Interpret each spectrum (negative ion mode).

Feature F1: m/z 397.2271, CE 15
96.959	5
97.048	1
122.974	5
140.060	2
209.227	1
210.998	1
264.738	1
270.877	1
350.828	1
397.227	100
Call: Best ion formula, uncertain: C18H37O7S-. Observed at 11.7 min.

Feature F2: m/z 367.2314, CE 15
211.040	4
225.060	9	C11H13O3S-
239.074	32	C12H15O3S-
253.090	19
254.094	6
267.104	4
295.138	5	C16H23O3S- (loss of C5H12)
303.268	3
351.197	6
367.232	100	C21H35O3S- precursor
Call: Best ion formula, uncertain: C21H35O3S-. Observed at 13.1 min.
Chance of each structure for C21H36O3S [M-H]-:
- 4-pentadecan-8-ylbenzenesulfonic acid, CCCCCCCC(CCCCCCC)c1ccc(S(=O)(=O)O)cc1, p=0.15
- 4-pentadecan-5-ylbenzenesulfonic acid, CCCCCCCCCCC(CCCC)c1ccc(S(=O)(=O)O)cc1, p=0.05
- 4-pentadecylbenzenesulfonic acid, CCCCCCCCCCCCCCCc1ccc(S(=O)(=O)O)cc1, p=0.05
- 3-dodecyl-2-propan-2-ylbenzenesulfonic acid, CCCCCCCCCCCCc1cccc(S(=O)(=O)O)c1C(C)C, p=0.03
- 2-methyl-5-tetradecan-7-ylbenzenesulfonic acid, CCCCCCCC(CCCCCC)c1ccc(C)c(S(=O)(=O)O)c1, p=0.03
- none of these, p=0.69

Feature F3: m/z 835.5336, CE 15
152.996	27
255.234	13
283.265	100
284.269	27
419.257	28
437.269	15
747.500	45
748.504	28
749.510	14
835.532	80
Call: The ion is C46H77NO10P-. The selected precursor is its M+1 isotope peak. Observed at 13.4 min.

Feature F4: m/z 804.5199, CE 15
255.233	34	C16H31O2-
256.237	12
279.232	29	C18H31O2-
280.236	19
281.248	19	C18H33O2-
303.234	23	C20H31O2-
327.234	23	C22H31O2-
743.544	30
744.550	12
804.519	100	C45H75NO9P- precursor
Call: Best ion formula, uncertain: C45H75NO9P-. Observed at 11.3 min.

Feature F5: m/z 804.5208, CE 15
152.996	16	C3H6O5P-
255.233	100	C16H31O2-
281.249	56	C18H33O2-
327.233	20	C22H31O2-
391.226	22	C19H36O6P-
719.468	32	C41H68O8P- (loss of C4H7NO)
720.471	14
743.544	15
744.555	29
804.524	23	C45H75NO9P- precursor
Call: Best ion formula, uncertain: C45H75NO9P-. Observed at 13.5 min.
Chance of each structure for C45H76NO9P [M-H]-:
- CCC=CCC=CCC=CCC=CCC=CCC=CCCC(=O)OC(COC(=O)CCCCCCCCCCCCCCC)COP(=O)(O)OCC(N)C(C)=O, p=0.28
- CCC=CCC=CCC=CCC=CCC=CCC=CCCC(=O)OC(COC(=O)CCCCCCCCCCCCCCC)COP(=O)(O)OCCNC(C)=O (in silico), p=0.08
- none of these, p=0.64

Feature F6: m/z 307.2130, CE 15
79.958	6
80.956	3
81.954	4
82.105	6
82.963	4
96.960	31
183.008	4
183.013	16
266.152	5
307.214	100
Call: Best ion formula, uncertain: C16H33O3S-. The selected precursor is its M+2 isotope peak. The spectrum may be mixed. Observed at 12.9 min.

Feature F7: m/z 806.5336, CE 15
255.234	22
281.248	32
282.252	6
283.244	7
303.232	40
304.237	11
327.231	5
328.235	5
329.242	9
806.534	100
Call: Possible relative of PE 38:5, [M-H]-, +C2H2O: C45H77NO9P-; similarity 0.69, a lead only. Observed at 11.5 min.

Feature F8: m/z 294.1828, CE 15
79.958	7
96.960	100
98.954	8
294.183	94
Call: Reads as inorganic or metal-containing ion. Observed at 11.7 min.

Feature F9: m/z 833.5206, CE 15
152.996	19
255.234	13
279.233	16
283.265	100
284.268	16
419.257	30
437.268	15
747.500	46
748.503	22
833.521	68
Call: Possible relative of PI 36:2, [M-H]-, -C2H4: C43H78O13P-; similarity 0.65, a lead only. Observed at 13.5 min.

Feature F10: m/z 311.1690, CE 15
119.049	6	C8H7O-
183.013	92	C8H7O3S-
184.017	16
197.029	7
311.169	100	C17H27O3S- precursor
Call: Ion C17H27O3S-, likely [M-H]- of C17H28O3S; structure open. A better scan would help confirm this. Observed at 11.1 min.
Chance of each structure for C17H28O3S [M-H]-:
- 4-undecan-3-ylbenzenesulfonic acid, CCCCCCCCC(CC)c1ccc(S(=O)(=O)O)cc1, p=0.13
- 4-undecan-2-ylbenzenesulfonic acid, CCCCCCCCCC(C)c1ccc(S(=O)(=O)O)cc1, p=0.07
- C11-LAS, CCCCCCC(CCCC)c1ccc(S(=O)(=O)O)cc1, p=0.03
- none of these, p=0.77

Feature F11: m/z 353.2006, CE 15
96.960	14	HO4S-
122.975	4	C2H3O4S-
223.044	2
239.073	1
261.838	2
295.186	1
317.210	2
317.320	3
353.201	100	C16H33O6S- precursor
Call: Best ion formula, uncertain: C16H33O6S-. Observed at 11.3 min.
Chance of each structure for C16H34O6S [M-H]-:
- 2-(2-dodecoxyethoxy)ethyl hydrogen sulfate, CCCCCCCCCCCCOCCOCCOS(=O)(=O)O, p=0.11
- 1-(1-dodecoxyethoxy)ethyl hydrogen sulfate, CCCCCCCCCCCCOC(C)OC(C)OS(=O)(=O)O, p=0.04
- none of these, p=0.85

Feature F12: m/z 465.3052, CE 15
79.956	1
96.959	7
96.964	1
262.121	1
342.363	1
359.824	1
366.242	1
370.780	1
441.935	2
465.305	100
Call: Best ion formula, uncertain: C27H45O4S-. A better scan would help confirm this. Observed at 12.2 min.

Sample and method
Mass spectrometer: Waters SYNAPT G2-S
